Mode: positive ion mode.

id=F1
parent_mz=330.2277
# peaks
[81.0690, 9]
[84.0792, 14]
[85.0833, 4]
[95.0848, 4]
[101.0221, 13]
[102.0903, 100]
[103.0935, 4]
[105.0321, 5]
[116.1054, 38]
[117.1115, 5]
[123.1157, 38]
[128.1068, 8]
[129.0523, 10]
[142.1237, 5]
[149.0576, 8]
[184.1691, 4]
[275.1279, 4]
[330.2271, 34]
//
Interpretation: Likely formula C17H31NO5 ([M+H]+, ion C17H32NO5+). Class: Fatty Acyls. This scan alone may not settle the call. Confidence 0.82. Eluted at 2.6 min.
Annotated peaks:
- 81.0690 C6H9+
- 95.0848 C7H11+
- 101.0221 C4H5O3+
- 102.0903 C5H12NO+
- 105.0321 C7H5O+
- 123.1157 C9H15+
- 128.1068 C7H14NO+
- 184.1691 C11H22NO+
- 330.2271 precursor
Chance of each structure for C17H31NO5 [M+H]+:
- CCOC(=O)CCC(=O)OC1CC(C)(C)N(CCO)C(C)(C)C1 (in silico) 0.16
- CCOC(=O)CCC(=O)OC(C)N1C(C)(C)CC(O)CC1(C)C 0.03
- something else 0.81

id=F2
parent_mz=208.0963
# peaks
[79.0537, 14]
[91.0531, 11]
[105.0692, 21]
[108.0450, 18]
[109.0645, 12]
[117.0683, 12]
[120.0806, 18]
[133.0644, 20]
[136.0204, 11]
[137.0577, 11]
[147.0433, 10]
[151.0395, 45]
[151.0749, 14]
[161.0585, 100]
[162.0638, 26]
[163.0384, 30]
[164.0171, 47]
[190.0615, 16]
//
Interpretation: Likely formula C11H13NO3 ([M+H]+, ion C11H14NO3+). Confidence 0.74. Eluted at 2.7 min.
Annotated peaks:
- 79.0537 C6H7+
- 91.0531 C7H7+
- 105.0692 C8H9+
- 109.0645 C7H9O+
- 120.0806 C8H10N+
- 133.0644 C9H9O+
- 147.0433 C9H7O2+
- 151.0749 C9H11O2+
- 161.0585 C10H9O2+
- 163.0384 C9H7O3+
- 190.0615 C11H10O3+•

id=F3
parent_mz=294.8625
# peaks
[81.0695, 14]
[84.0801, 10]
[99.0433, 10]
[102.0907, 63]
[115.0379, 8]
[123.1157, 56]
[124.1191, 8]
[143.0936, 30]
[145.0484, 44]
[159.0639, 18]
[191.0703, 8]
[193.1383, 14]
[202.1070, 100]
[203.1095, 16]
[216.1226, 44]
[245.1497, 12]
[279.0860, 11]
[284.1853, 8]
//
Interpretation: Fragments with one fitting formula: 84.0801 C5H10N+, 81.0695 C6H9+. No formula scored well. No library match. Eluted at 2.7 min.

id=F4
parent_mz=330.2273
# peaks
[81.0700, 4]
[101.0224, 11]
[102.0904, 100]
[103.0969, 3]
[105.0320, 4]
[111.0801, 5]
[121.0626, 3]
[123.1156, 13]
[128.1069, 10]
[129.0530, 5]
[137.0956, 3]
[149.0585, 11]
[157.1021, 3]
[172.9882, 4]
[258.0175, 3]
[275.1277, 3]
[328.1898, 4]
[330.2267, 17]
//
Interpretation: Likely formula C17H31NO5 ([M+H]+, ion C17H32NO5+). Confidence 0.74. Eluted at 2.7 min.
Annotated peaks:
- 101.0224 C4H5O3+
- 102.0904 C5H12NO+
- 111.0801 C7H11O+
- 123.1156 C9H15+
- 128.1069 C7H14NO+
- 149.0585 C9H9O2+
- 330.2267 precursor
Chance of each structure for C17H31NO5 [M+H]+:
- CCOC(=O)CCC(=O)OC1CC(C)(C)N(CCO)C(C)(C)C1 (in silico) 0.19
- something else 0.81

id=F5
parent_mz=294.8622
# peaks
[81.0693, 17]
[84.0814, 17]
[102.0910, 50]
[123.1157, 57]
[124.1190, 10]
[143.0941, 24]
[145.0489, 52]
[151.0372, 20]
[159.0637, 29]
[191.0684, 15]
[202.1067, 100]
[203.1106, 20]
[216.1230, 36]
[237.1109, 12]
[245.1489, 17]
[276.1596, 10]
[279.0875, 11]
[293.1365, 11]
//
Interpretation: Fragments with one fitting formula: 81.0693 C6H9+. No formula scored well. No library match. Eluted at 2.7 min.

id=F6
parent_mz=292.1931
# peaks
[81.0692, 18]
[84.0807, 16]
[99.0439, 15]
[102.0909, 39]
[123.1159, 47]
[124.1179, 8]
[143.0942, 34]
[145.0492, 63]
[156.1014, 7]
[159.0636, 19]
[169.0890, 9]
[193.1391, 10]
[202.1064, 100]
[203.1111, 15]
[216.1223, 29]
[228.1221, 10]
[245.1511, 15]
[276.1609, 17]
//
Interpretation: Fragments with one fitting formula: 102.0909 C5H12NO+, 84.0807 C5H10N+, 81.0692 C6H9+. Commonly read as 84.0807 (lysine or pipecolate immonium), though other structures fit. No formula scored well. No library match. Eluted at 2.8 min.

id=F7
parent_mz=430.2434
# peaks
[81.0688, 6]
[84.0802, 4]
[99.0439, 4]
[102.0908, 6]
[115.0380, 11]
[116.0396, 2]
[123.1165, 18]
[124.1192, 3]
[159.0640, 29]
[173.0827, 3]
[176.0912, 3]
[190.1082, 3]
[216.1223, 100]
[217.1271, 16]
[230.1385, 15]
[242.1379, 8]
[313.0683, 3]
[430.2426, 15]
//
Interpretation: [M+H]+ of C21H35NO8, probably COC(=O)CCC(=O)OCCN1C(C)(C)CC(OC(=O)CCC(=O)OC)CC1(C)C. Class: Carboxylic acids and derivatives. Confidence 0.77. Eluted at 2.9 min.
Annotated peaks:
- 81.0688 C6H9+
- 99.0439 C5H7O2+
- 102.0908 C5H12NO+
- 115.0380 C5H7O3+ (piece *C(=O)CCC(=O)OC)
- 123.1165 C9H15+
- 159.0640 C7H11O4+ (piece *CCOC(=O)CCC(=O)OC)
- 216.1223 C10H18NO4+
- 230.1385 C11H20NO4+
- 242.1379 C12H20NO4+
- 430.2426 precursor
Chance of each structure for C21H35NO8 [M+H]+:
- COC(=O)CCC(=O)OCCN1C(C)(C)CC(OC(=O)CCC(=O)OC)CC1(C)C 0.77
- something else 0.23

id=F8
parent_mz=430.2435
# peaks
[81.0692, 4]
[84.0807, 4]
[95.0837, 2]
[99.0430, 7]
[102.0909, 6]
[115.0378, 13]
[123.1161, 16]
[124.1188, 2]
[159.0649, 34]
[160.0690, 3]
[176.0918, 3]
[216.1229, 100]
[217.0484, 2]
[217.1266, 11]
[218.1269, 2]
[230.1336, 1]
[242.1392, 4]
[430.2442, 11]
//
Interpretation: [M+H]+ of C21H35NO8, probably COC(=O)CCC(=O)OCCN1C(C)(C)CC(OC(=O)CCC(=O)OC)CC1(C)C. Confidence 0.78. Eluted at 2.9 min.
Annotated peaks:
- 99.0430 C5H7O2+
- 102.0909 C5H12NO+
- 115.0378 C5H7O3+ (piece *C(=O)CCC(=O)OC)
- 123.1161 C9H15+
- 159.0649 C7H11O4+ (piece *CCOC(=O)CCC(=O)OC)
- 216.1229 C10H18NO4+
- 430.2442 precursor
Chance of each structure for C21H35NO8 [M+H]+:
- COC(=O)CCC(=O)OCCN1C(C)(C)CC(OC(=O)CCC(=O)OC)CC1(C)C 0.78
- something else 0.22

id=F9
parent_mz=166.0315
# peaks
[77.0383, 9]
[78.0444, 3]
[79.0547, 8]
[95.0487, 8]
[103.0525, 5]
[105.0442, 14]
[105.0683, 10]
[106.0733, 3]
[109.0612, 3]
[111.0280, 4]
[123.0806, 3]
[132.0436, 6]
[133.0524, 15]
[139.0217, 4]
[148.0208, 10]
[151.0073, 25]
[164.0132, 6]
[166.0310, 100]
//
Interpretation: Mass differences fit H2O to 148.0208, H2S to 132.0436. Fragments with one fitting formula: 105.0442 C6H5N2+, 77.0383 C6H5+. No formula scored well. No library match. Eluted at 3.0 min.

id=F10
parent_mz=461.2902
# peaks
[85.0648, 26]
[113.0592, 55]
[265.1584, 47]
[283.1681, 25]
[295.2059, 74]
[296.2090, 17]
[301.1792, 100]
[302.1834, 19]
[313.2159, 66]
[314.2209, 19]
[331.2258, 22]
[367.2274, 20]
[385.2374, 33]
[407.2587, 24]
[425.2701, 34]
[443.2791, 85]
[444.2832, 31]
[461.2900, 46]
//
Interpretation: Tentative composition C27H41O6+. Confidence 0.59. Eluted at 3.2 min.
Annotated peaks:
- 85.0648 C5H9O+
- 113.0592 C6H9O2+
- 283.1681 C19H23O2+
- 301.1792 C19H25O3+
- 313.2159 C21H29O2+
- 331.2258 C21H31O3+
- 443.2791 C27H39O5+
- 461.2900 precursor

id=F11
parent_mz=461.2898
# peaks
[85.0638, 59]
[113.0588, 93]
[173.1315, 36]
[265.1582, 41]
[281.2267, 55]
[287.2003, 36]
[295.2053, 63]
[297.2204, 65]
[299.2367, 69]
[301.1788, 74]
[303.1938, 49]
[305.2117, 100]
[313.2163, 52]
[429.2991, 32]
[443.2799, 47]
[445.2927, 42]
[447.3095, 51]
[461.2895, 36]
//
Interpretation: Tentative composition C27H41O6+. This scan alone may not settle the call. Confidence 0.67. Eluted at 3.2 min.
Annotated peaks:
- 85.0638 C5H9O+
- 113.0588 C6H9O2+
- 173.1315 C13H17+
- 287.2003 C19H27O2+
- 295.2053 C21H27O+
- 297.2204 C21H29O+
- 299.2367 C21H31O+
- 301.1788 C19H25O3+
- 303.1938 C19H27O3+
- 461.2895 precursor

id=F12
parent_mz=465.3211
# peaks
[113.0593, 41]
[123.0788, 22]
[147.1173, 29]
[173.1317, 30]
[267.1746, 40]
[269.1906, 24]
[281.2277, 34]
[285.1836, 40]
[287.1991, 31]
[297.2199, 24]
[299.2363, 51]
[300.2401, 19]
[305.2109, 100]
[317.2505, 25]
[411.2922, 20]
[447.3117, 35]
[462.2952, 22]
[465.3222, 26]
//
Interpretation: Tentative composition C27H45O6+. Eluted at 3.3 min.

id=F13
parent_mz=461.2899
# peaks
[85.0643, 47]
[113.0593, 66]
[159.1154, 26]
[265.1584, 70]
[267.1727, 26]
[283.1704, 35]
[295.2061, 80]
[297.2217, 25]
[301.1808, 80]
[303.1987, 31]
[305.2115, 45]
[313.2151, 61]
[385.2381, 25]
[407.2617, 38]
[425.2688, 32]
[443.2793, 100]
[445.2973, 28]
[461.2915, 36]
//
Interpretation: Tentative composition C27H41O6+. This scan alone may not settle the call. Eluted at 3.3 min.

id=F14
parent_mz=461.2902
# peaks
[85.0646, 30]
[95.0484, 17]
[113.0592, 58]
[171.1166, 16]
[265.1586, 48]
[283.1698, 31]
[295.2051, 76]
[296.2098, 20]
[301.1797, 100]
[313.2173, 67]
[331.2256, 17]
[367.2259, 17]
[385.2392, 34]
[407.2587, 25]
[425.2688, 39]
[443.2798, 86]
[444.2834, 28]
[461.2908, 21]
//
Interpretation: Tentative composition C27H41O6+. Eluted at 3.3 min.

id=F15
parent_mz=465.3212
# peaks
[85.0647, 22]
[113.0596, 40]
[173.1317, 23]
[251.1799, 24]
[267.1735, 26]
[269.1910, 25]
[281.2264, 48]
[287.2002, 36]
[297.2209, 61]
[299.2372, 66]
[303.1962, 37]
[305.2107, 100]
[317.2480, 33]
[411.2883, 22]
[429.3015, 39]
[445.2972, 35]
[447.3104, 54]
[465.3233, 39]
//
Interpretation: Mass differences fit H2O to 447.3104, 3 H2O to 411.2883. Fragments with one fitting formula: 173.1317 C13H17+, 113.0596 C6H9O2+, 85.0647 C5H9O+. No formula scored well. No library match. Eluted at 3.4 min.

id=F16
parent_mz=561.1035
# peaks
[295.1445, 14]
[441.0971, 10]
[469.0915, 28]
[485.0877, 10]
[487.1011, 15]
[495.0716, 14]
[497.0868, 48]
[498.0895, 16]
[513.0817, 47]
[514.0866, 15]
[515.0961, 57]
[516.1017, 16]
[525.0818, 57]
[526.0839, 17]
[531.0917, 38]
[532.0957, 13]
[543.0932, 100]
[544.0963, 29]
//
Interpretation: Likely formula C29H20O12 ([M+H]+, ion C29H21O12+). Eluted at 3.4 min.

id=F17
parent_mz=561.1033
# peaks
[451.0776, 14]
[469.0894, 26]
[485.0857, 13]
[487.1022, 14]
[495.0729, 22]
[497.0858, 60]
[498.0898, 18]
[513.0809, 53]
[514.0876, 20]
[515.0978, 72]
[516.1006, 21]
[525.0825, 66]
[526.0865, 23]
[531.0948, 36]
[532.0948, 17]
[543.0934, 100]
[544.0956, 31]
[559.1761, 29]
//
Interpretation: Likely formula C29H20O12 ([M+H]+, ion C29H21O12+). Eluted at 3.5 min.

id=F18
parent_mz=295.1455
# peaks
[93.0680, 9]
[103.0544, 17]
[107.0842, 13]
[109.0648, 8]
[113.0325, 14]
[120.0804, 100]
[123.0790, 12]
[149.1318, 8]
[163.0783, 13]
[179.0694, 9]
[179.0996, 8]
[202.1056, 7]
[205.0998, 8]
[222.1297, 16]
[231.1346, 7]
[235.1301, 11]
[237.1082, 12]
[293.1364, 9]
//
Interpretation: Fragments with one fitting formula: 149.1318 C11H17+, 120.0804 C8H10N+, 109.0648 C7H9O+, 103.0544 C8H7+. Commonly read as 120.0804 (phenylalanine immonium), though other structures fit. No formula scored well. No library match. Eluted at 3.5 min.

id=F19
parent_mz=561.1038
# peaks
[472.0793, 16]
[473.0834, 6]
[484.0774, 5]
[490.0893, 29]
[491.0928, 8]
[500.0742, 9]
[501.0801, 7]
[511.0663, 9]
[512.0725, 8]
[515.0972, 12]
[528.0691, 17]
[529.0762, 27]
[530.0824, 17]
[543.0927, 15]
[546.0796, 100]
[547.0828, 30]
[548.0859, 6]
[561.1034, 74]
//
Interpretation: Likely formula C29H20O12 ([M+H]+, ion C29H21O12+). Eluted at 3.7 min.

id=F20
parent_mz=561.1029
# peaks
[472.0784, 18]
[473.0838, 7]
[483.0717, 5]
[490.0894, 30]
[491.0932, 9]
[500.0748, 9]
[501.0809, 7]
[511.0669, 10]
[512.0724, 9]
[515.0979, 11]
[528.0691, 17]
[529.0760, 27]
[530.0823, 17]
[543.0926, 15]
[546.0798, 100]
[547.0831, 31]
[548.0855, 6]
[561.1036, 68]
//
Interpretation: Likely formula C29H20O12 ([M+H]+, ion C29H21O12+). Eluted at 3.7 min.

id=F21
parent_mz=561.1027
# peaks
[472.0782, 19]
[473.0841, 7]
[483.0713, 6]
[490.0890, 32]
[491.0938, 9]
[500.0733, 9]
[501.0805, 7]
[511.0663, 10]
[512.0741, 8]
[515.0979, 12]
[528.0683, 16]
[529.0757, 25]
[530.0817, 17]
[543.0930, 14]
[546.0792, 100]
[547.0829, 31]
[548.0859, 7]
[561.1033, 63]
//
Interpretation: Likely formula C29H20O12 ([M+H]+, ion C29H21O12+). Confidence 0.74. Eluted at 3.7 min.
Annotated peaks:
- 472.0782 C26H16O9+•
- 490.0890 C26H18O10+•
- 501.0805 C27H17O10+
- 528.0683 C28H16O11+•
- 529.0757 C28H17O11+
- 530.0817 C28H18O11+•
- 546.0792 C28H18O12+•
- 561.1033 precursor

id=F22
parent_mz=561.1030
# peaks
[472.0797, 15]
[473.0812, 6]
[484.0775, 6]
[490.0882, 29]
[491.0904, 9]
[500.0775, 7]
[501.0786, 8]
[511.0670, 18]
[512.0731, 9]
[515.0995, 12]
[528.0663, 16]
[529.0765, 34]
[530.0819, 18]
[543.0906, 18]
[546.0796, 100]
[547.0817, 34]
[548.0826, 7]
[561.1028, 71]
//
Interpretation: Tentative composition C29H21O12+. Eluted at 3.8 min.

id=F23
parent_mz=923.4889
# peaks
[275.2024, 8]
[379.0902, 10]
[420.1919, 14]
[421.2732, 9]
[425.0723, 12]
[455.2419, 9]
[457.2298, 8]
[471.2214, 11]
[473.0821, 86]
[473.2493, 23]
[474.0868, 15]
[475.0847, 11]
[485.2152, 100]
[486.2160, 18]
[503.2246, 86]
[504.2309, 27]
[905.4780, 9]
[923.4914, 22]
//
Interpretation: [M+H]+ of C46H66N8O12, probably CC(O)CCCC=CC=CC(=O)CCCCCCCC(=O)NC(CCC(N)=O)C(=O)NC1C(O)=NCCC(O)=NC(Cc2c[nH]c3ccccc23)C(O)=NC(CO)C(O)=NCC(=O)OC1C. Confidence 0.71. Eluted at 3.9 min.
Annotated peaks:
- 379.0902 C20H15N2O6+
- 421.2732 C28H37O3+
- 923.4914 precursor
Chance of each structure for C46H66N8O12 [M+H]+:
- CC(O)CCCC=CC=CC(=O)CCCCCCCC(=O)NC(CCC(N)=O)C(=O)NC1C(O)=NCCC(O)=NC(Cc2c[nH]c3ccccc23)C(O)=NC(CO)C(O)=NCC(=O)OC1C 0.71
- something else 0.29

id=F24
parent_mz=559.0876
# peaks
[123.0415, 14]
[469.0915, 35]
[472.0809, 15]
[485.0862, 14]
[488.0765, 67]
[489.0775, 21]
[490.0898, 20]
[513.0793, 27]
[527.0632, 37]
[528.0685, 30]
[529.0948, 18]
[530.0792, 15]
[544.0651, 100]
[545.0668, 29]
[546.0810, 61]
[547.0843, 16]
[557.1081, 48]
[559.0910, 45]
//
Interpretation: Mass differences fit C2H2O3 to 485.0862. Candidate ion formulas, none certain: C25H18F3N4O6S+ (score 0.12, explains 73%). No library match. Eluted at 3.9 min.

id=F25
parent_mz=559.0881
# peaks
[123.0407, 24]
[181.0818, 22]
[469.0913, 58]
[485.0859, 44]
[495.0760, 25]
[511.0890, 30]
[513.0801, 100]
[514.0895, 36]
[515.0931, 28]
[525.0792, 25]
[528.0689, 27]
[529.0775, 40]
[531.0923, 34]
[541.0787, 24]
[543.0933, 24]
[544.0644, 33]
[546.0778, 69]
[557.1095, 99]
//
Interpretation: Mass differences fit CO to 531.0923, CH2O to 529.0775, CH2O2 to 513.0801, C2H2O3 to 485.0859. No formula scored well. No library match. Eluted at 3.9 min.

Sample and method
Species: Penicillium multicolor
Acquired on: impact HD
Study design: Diverse fungal isolates were grown on a Cheerios-based medium and their extracts profiled by LC-MS/MS for GNPS molecular networking. Runs include fungal samples, medium controls, blanks and pooled QC.
Preparation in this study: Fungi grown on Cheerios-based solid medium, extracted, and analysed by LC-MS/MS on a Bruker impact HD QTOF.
Run details: medium: Cheerios-based medium; material: fungal culture extract
Project: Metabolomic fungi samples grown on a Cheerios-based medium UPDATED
